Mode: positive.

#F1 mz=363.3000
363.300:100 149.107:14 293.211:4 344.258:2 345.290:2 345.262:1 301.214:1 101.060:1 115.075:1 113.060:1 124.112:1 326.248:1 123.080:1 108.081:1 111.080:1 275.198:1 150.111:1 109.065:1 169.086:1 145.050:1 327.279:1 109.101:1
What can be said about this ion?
Tentative composition C22H39N2O2+. Confidence 0.63. RT = 6.0 min.
Peak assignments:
101.060 C5H9O2+
108.081 C7H10N+
109.065 C7H9O+
111.080 C7H11O+
113.060 C6H9O2+
115.075 C6H11O2+
123.080 C8H11O+
124.112 C8H14N+
149.107 C9H13N2+
345.290 C22H37N2O+ loss of H2O
363.300 precursor

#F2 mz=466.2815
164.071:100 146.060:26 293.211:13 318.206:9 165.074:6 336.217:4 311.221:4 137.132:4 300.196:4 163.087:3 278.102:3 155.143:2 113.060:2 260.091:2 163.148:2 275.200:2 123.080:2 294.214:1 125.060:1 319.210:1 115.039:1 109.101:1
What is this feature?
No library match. No confident formula. RT = 6.0 min

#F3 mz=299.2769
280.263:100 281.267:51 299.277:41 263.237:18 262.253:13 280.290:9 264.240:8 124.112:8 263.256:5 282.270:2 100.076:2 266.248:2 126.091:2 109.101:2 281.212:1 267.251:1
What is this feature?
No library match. No confident formula. Mass differences fit H2O to 281.267. RT = 6.1 min

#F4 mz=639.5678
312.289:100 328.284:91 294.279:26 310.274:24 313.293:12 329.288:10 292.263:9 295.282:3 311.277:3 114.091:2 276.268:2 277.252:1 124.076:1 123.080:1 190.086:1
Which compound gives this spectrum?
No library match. Formula candidates: C38H75N2O5+ 0.69. If C38H75N2O5+: assigned ions: 328.284 C19H38NO3+, 312.289 C19H38NO2+, 310.274 C19H36NO2+, 294.279 C19H36NO+, 292.263 C19H34NO+. RT = 6.2 min

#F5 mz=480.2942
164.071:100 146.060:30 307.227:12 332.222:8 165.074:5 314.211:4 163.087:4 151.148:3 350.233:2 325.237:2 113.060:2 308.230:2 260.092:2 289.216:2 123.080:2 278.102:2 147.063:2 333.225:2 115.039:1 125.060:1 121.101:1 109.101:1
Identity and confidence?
C26H42NO7+; most likely C26H41NO7 as [M+H]+. No structure assigned. Confidence 0.85. RT = 6.3 min.
Peak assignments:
146.060 C9H8NO+
164.071 C9H10NO2+
307.227 C19H31O3+
332.222 C20H30NO3+

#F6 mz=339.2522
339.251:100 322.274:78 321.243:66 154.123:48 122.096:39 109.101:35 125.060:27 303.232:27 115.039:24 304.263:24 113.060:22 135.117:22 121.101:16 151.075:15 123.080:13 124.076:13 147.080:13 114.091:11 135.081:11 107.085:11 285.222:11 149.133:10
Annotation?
Tentative composition C20H35O4+. Confidence 0.89. RT = 6.3 min.
Peak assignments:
107.085 C8H11+
109.101 C8H13+
113.060 C6H9O2+
115.039 C5H7O3+
121.101 C9H13+
123.080 C8H11O+
125.060 C7H9O2+
135.081 C9H11O+
135.117 C10H15+
147.080 C10H11O+
149.133 C11H17+
151.075 C9H11O2+
285.222 C20H29O+ loss of 3 H2O
303.232 C20H31O2+ loss of 2 H2O
321.243 C20H33O3+ loss of H2O
339.251 precursor

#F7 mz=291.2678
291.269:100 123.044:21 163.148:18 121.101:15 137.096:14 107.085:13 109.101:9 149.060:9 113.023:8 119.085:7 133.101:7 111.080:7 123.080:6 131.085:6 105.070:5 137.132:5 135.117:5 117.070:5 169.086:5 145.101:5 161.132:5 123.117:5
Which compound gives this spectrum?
Tentative composition C20H35O+. Confidence 0.71. RT = 6.7 min.
Peak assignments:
105.070 C8H9+
107.085 C8H11+
109.101 C8H13+
111.080 C7H11O+
117.070 C9H9+
119.085 C9H11+
121.101 C9H13+
123.080 C8H11O+
123.117 C9H15+
131.085 C10H11+
133.101 C10H13+
135.117 C10H15+
137.096 C9H13O+
137.132 C10H17+
145.101 C11H13+
161.132 C12H17+
163.148 C12H19+
291.269 precursor

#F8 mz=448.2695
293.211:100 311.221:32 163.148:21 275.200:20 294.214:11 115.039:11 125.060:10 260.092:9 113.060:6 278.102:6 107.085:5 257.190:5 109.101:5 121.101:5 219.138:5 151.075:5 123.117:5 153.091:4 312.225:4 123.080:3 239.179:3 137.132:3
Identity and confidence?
Tentative composition C25H38NO6+. Confidence 0.86. RT = 6.9 min.
Peak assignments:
107.085 C8H11+
109.101 C8H13+
113.060 C6H9O2+
115.039 C5H7O3+
121.101 C9H13+
123.117 C9H15+
125.060 C7H9O2+
151.075 C9H11O2+
153.091 C9H13O2+
163.148 C12H19+
219.138 C14H19O2+
257.190 C18H25O+
260.092 C14H14NO4+
275.200 C18H27O2+
278.102 C14H16NO5+
293.211 C18H29O3+
311.221 C18H31O4+

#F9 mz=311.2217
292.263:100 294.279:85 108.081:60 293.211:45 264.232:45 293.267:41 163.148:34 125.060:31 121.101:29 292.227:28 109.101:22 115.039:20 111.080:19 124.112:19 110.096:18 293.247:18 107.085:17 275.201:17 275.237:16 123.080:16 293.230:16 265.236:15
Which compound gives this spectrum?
Tentative composition C18H31O4+. RT = 6.9 min

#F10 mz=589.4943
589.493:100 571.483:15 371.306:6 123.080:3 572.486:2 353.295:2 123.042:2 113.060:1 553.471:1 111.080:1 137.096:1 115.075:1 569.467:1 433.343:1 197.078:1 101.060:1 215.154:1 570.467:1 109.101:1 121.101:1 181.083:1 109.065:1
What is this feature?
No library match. No confident formula. Mass differences fit H2O to 571.483. By mass alone: 109.101 C8H13+. RT = 7.5 min

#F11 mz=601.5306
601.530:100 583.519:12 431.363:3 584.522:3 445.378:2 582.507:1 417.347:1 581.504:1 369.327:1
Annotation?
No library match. Formula candidates: C38H69N2O3+ 0.76; C36H74O4P+ 0.23. Top candidate: [M+H]+ of C38H68N2O3. If C38H69N2O3+: assigned ions: 583.519 C38H67N2O2+, 445.378 C28H49N2O2+, 431.363 C27H47N2O2+, 417.347 C26H45N2O2+, 369.327 C25H41N2+. Mass differences fit H2O to 583.519. RT = 8.0 min

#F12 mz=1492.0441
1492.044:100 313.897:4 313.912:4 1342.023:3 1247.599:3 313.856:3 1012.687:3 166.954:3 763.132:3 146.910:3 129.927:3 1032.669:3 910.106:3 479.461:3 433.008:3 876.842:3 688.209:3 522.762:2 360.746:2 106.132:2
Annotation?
Tentative composition C75H152NaO26+. Another ion of the same compound would help confirm this. RT = 9.0 min

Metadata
Species: Streptomyces sp.
Mass spectrometer: Q Exactive
Preparation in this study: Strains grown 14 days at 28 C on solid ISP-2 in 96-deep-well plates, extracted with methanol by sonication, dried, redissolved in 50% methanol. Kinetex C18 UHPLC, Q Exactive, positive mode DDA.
Sample metadata: time: 14 days; method: C18 reversed phase, positive mode DDA, Q Exactive; material: culture extract; medium: ISP-2 agar; extract: methanol
Project: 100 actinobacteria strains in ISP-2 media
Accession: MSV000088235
